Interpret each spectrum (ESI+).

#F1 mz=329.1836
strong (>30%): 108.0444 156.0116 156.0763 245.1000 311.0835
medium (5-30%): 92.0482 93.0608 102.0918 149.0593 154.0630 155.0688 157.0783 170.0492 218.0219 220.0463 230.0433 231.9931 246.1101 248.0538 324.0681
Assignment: By mass alone: 108.0444 C6H6NO+, 102.0918 C5H12NO+. No formula scored well. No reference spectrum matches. tR 3.8 min.

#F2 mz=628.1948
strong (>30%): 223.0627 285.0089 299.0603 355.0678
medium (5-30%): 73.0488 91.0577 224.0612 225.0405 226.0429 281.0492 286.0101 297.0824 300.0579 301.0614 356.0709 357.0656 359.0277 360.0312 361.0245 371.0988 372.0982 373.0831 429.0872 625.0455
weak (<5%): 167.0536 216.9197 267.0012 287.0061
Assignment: Reads as siloxane background ion. (p = 0.95). tR 9.0 min.

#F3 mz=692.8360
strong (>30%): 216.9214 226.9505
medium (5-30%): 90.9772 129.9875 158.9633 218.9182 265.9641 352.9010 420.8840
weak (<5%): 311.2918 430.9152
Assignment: Reads as inorganic or metal-containing ion. (p = 0.80). tR 11.5 min.

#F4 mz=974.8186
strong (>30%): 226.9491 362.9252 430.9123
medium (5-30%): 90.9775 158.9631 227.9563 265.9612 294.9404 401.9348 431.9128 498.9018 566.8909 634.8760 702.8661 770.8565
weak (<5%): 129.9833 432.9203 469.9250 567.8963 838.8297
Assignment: Likely salt cluster ion: C14H14O28Na15+. (p = 0.65). tR 12.0 min.

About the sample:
Source: Mus musculus
MS platform: impact
Preparation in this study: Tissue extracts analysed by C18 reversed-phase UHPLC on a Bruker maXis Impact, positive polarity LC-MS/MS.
Sample metadata: material: vagina; method: C18 RP-UHPLC positive maXis Impact; treatment: Candida colonization
Tags: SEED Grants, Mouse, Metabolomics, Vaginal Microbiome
